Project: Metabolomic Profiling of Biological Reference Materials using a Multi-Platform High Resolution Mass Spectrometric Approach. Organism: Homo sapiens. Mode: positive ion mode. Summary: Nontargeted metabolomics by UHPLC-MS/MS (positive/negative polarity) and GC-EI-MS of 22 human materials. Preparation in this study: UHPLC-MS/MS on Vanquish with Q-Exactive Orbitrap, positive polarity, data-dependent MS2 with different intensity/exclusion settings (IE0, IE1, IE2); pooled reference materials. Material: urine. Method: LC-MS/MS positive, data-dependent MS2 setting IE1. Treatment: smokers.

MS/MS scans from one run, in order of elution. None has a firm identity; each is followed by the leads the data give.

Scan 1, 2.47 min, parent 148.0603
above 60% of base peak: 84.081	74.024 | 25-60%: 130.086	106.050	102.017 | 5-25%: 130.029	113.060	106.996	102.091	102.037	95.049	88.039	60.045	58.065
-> Ion C5H10NO4+, likely [M+H]+ of C5H9NO4; structure open.

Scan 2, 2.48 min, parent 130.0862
above 60% of base peak: 70.065 [C4H8N+ (C2H4O2 lost)] | 25-60%: 130.086 [C6H12NO2+ precursor]	85.084 | 5-25%: 84.081 [C5H10N+ (CH2O2 lost)]	84.044 [C4H6NO+ (C2H6O lost)]
-> Ion C6H12NO2+, likely [M+H]+ of C6H11NO2; structure open. (p = 0.71)

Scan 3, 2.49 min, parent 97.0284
above 60% of base peak: 97.028 [C5H5O2+ precursor] | 25-60%: 69.034 [C4H5O+ (CO lost)] | below 5%: 78.997	71.013 [C3H3O2+ (C2H2 lost)]	53.992	53.003 [C3HO+ (C2H4O lost)]
-> Ion C5H5O2+, likely [M+H]+ of C5H4O2; structure open. (p = 0.85).
Structure candidates for C5H4O2 [M+H]+, most likely first: 4-Pyrone, O=c1ccocc1 (0.27); 2,5-dioxabicyclo[4.1.0]hepta-1(6),3-diene, C1=COC2=C(C2)O1 (0.05); other (0.68)

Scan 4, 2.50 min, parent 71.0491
above 60% of base peak: 71.049 [C4H7O+ precursor] | 25-60%: 53.039 [C4H5+ (H2O lost)] | 5-25%: 61.029	55.935	53.003 | below 5%: 69.053	68.925	51.023	50.816
-> Tentative composition C4H7O+. Possibly formed in the source. (p = 0.87)

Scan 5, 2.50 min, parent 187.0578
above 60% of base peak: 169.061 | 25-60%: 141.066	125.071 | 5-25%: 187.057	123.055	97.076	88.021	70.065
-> Fragments with one fitting formula: 141.066 C6H9N2O2+, 123.055 C6H7N2O+. No formula scored well. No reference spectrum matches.

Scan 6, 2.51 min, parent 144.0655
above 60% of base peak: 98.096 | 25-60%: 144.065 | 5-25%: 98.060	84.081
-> The ion is C6H10NO3+. Possibly formed in the source.

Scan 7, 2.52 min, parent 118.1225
above 60% of base peak: 118.123 [C6H16NO+ precursor] | 25-60%: 100.112 [C6H14N+ (H2O lost)] | 5-25%: 74.096 [C4H12N+ (C2H4O lost)]	72.081 [C4H10N+ (C2H6O lost)] | below 5%: 72.937	59.073	58.065 [C3H8N+ (C3H8O lost)]
-> Likely N,N-Diethylethanolamine, CCN(CC)CCO (C6H15NO, [M+H]+). (p = 0.73).
Structure candidates for C6H15NO [M+H]+, most likely first: N,N-Diethylethanolamine, CCN(CC)CCO (0.73); other (0.27)

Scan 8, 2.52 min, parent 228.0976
above 60% of base peak: 228.098 [C9H14N3O4+ precursor]	182.092 [C8H12N3O2+ (CH2O2 lost)]	156.077 [C6H10N3O2+ (C3H4O2 lost)]	110.071 [C5H8N3+] | 5-25%: 210.087 [C9H12N3O3+ (H2O lost)]
-> Likely 2-(1-carboxyethylamino)-3-(1H-imidazol-5-yl)propanoic acid, CC(NC(Cc1cnc[nH]1)C(=O)O)C(=O)O or a close isomer (C9H13N3O4, [M+H]+). Likely class: Carboxylic acids and derivatives. (p = 0.81)

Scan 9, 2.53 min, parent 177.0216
above 60% of base peak: 105.000 [C3H5O2S+ (C3H4O2 lost)] | 5-25%: 95.013 [C5H3O2+ (CH6O2S lost)]	73.028 [C3H5O2+] | below 5%: 146.060	55.018 [C3H3O+]
-> Ion C6H9O4S+, likely [M+H]+ of C6H8O4S; structure open. (p = 0.79)

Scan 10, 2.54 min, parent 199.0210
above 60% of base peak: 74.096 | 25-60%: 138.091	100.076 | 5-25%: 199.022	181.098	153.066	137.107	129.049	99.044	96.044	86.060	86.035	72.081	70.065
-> Fragments with one fitting formula: 99.044 C5H7O2+. No formula scored well. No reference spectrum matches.

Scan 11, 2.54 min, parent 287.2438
above 60% of base peak: 171.149 [C9H19N2O+] | 25-60%: 287.244 [C14H31N4O2+ precursor]	100.076 [C5H10NO+] | 5-25%: 269.232
-> Likely N1,N12-Diacetylspermine, CC(=O)NCCCNCCCCNCCCNC(C)=O (C14H30N4O2, [M+H]+). Likely class: Carboximidic acids and derivatives. (p = 0.72).
Structure candidates for C14H30N4O2 [M+H]+, most likely first: N1,N12-Diacetylspermine, CC(=O)NCCCNCCCCNCCCNC(C)=O (0.72); other (0.28)

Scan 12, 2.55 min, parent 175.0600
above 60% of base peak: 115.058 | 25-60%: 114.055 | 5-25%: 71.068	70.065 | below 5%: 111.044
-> Tentative composition C7H11O5+. Some main peaks are unassigned, so the spectrum may be mixed.

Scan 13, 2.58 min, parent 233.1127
above 60% of base peak: 216.086 [C9H14NO5+ (NH3 lost)] | 25-60%: 148.060 [C5H10NO4+ (C4H7NO lost)] | 5-25%: 233.113 [C9H17N2O5+ precursor]	198.076 [C9H12NO4+ (H2O + NH3 lost)]	170.081 [C8H12NO3+ (CH5NO2 lost)]	130.050 [C5H8NO3+]	102.055 [C4H8NO2+]	86.060 [C4H8NO+]	84.044 [C4H6NO+]
-> Tentatively 2-(4-aminobutanoylamino)pentanedioic acid, NCCCC(=O)NC(CCC(=O)O)C(=O)O (C9H16N2O5, [M+H]+). Likely class: Carboxylic acids and derivatives. (p = 0.61).
Structure candidates for C9H16N2O5 [M+H]+, most likely first: 2-(4-aminobutanoylamino)pentanedioic acid, NCCCC(=O)NC(CCC(=O)O)C(=O)O (0.61); gamma-Glutamyl-GABA, NC(CCC(=O)NCCCC(=O)O)C(=O)O (0.04); other (0.35)

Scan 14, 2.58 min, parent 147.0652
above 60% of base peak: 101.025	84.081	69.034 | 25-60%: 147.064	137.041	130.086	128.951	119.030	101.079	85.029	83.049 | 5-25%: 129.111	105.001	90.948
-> Mass differences fit CH2O2 + H2O to 83.049. Fragments with one fitting formula: 85.029 C4H5O2+, 84.081 C5H10N+, 83.049 C5H7O+, 69.034 C4H5O+. Often a marker: 84.081 (lysine or pipecolate immonium); isomers are possible. No formula scored well. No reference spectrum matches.

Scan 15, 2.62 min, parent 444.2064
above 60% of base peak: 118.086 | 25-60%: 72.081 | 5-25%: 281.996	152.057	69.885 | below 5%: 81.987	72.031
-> Fragments with one fitting formula: 118.086 C5H12NO2+, 72.081 C4H10N+. No formula scored well. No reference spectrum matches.

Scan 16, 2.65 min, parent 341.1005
above 60% of base peak: 203.048 [C7H11N2O3S+]	179.048 [C5H11N2O3S+] | 25-60%: 162.022 [C5H8NO3S+]	100.021 [C4H6NS+] | 5-25%: 341.101 [C11H21N2O8S+ precursor]	305.081 [C11H17N2O6S+ (2 H2O lost)]	257.059 [C10H13N2O4S+ (CH8O4 lost)]	221.059 [C7H13N2O4S+]	202.053 [C8H12NO3S+]	177.102 [C10H13N2O+]	158.027 [C6H8NO2S+]	85.028 [C4H5O2+]	81.033 [C5H5O+]	76.022 [C2H6NS+]
-> Ion C11H21N2O8S+, likely [M+H]+ of C11H20N2O8S; structure open. Likely class: Carboxylic acids and derivatives. (p = 0.76)

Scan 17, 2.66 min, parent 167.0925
above 60% of base peak: 167.093 [C7H11N4O+ precursor] | 25-60%: 139.098 [C6H11N4+ (CO lost)] | 5-25%: 122.071 [C6H8N3+ (CH3NO lost)]	103.039	96.044 [C5H6NO+ (C2H5N3 lost)]	81.045 [C4H5N2+ (C3H6N2O lost)] | below 5%: 139.050	124.039	121.032	114.055	85.028	65.005
-> Ion C7H11N4O+, likely [M+H]+ of C7H10N4O; structure open. (p = 0.87).
Structure candidates for C7H10N4O [M+H]+, most likely first: 4-amino-5-formamidomethyl-2-methylpyrimidine, Cc1ncc(CNC=O)c(N)n1 (0.44); other (0.56)

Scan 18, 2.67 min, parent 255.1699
above 60% of base peak: 114.091 [C6H12NO+] | 5-25%: 130.086 [C6H12NO2+]	126.055 [C6H8NO2+]	110.071	84.081 [C5H10N+] | below 5%: 237.081
-> Tentative composition C13H23N2O3+. Another ion of the same compound would help confirm this. (p = 0.69)

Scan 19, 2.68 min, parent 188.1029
above 60% of base peak: 188.103 [C7H14N3O3+ precursor]	84.081 [C5H10N+] | 25-60%: 85.065 [C5H9O+] | 5-25%: 144.113 [C6H14N3O+ (CO2 lost)]	102.091 [C5H12NO+ (C2H2N2O2 lost)]	60.056
-> Ion C7H14N3O3+, likely [M+H]+ of C7H13N3O3; structure open. (p = 0.85).
Structure candidates for C7H13N3O3 [M+H]+, most likely first: 6-(diaminomethylideneamino)-2-oxohexanoic acid, NC(N)=NCCCCC(=O)C(=O)O (0.37); 5-guanidino-3-methyl-2-oxopentanoic acid, CC(CCNC(=N)N)C(=O)C(=O)O (0.10); other (0.53)

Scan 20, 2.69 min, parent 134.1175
above 60% of base peak: 134.117 [C6H16NO2+ precursor]	86.096 [C5H12N+ (CH4O2 lost)] | 25-60%: 88.039	74.024 | 5-25%: 116.107 [C6H14NO+ (H2O lost)] | below 5%: 116.034	88.030	72.081 [C4H10N+ (C2H6O2 lost)]	71.049 [C4H7O+ (C2H9NO lost)]
-> Ion C6H16NO2+, likely [M+H]+ of C6H15NO2; structure open. A better scan would help confirm this. (p = 0.77)

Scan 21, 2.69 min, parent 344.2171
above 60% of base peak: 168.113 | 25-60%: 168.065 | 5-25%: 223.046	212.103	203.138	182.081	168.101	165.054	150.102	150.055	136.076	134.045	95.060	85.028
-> Fragments with one fitting formula: 168.113 C8H14N3O+, 168.065 C8H10NO3+, 150.102 C8H12N3+, 136.076 C8H10NO+, 95.060 C5H7N2+, 85.028 C4H5O2+. No formula scored well. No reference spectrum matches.

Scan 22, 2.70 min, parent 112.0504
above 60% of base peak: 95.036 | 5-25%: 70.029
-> Ion C4H6N3O+, likely [M+H]+ of C4H5N3O; structure open.

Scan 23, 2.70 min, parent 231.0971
above 60% of base peak: 196.060 [C9H10NO4+ (H2O + NH3 lost)]	116.071 [C5H10NO2+] | 25-60%: 231.097 [C9H15N2O5+ precursor]	171.076 [C7H11N2O3+ (C2H4O2 lost)]	88.039 [C3H6NO2+] | 5-25%: 214.071 [C9H12NO5+ (NH3 lost)]	213.087 [C9H13N2O4+ (H2O lost)]	195.076 [C9H11N2O3+ (2 H2O lost)]	185.092 [C8H13N2O3+ (CH2O2 lost)]	70.065 [C4H8N+]
-> Likely Aspartyl-proline, NC(CC(=O)O)C(=O)N1CCCC1C(=O)O or a close isomer (C9H14N2O5, [M+H]+). Likely class: Carboxylic acids and derivatives. (p = 0.71).
Structure candidates for C9H14N2O5 [M+H]+, most likely first: Aspartyl-proline, NC(CC(=O)O)C(=O)N1CCCC1C(=O)O (0.71); other (0.29)

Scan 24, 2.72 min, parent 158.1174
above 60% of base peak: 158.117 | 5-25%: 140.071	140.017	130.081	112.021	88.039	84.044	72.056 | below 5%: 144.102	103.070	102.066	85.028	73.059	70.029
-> The ion is C8H16NO2+.

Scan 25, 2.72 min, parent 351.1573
above 60% of base peak: 351.158 [C14H27N2O6S+ precursor] | 25-60%: 171.065 [C8H11O4+]	85.028 [C4H5O2+] | 5-25%: 144.102 [C7H14NO2+]	60.081 [C3H10N+] | below 5%: 264.126 [C11H22NO4S+ (C3H5NO2 lost)]	203.037 [C8H11O4S+]	186.022 [C7H8NO3S+]	130.086 [C6H12NO2+]
-> Tentative composition C14H27N2O6S+. (p = 0.63).
Structure candidates for C14H26N2O6S [M+H]+, most likely first: CC(CC(=O)OC(CC(=O)[O-])C[N+](C)(C)C)SCC(N)C(=O)O (in silico) (0.12); other (0.88)

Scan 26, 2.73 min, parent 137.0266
above 60% of base peak: 95.085	81.070	73.028 [C3H5O2+ (CH4OS lost)]	55.018 [C3H3O+ (CH6O2S lost)] | 25-60%: 119.016 [C4H7O2S+ (H2O lost)]	65.006 [CH5OS+ (C3H4O2 lost)] | 5-25%: 137.026 [C4H9O3S+ precursor]	122.060	109.101	81.000 [CH5O2S+ (C3H4O lost)]	69.070	67.054	57.070 [C4H9+ (SO3 lost)]	57.034 [C3H5O+ (CH4O2S lost)]
-> Tentative composition C4H9O3S+. (p = 0.77)

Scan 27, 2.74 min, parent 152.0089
above 60% of base peak: 96.019 [C3H2N3O+ (C2O2 lost)] | 25-60%: 152.009 [C5H2N3O3+ precursor]	124.014 [C4H2N3O2+ (CO lost)]	69.008 [C2HN2O+ (C3HNO2 lost)] | 5-25%: 98.035 | below 5%: 110.060
-> Ion C5H2N3O3+, likely [M+H]+ of C5HN3O3; structure open. (p = 0.77)

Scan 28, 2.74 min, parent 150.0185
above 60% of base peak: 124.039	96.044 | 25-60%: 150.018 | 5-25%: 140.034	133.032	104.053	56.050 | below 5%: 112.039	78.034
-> The ion is C7H4NO3+. Some main peaks are unassigned, so the spectrum may be mixed.

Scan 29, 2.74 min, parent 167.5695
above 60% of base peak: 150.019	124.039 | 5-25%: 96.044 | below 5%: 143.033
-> No formula scored well. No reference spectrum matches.
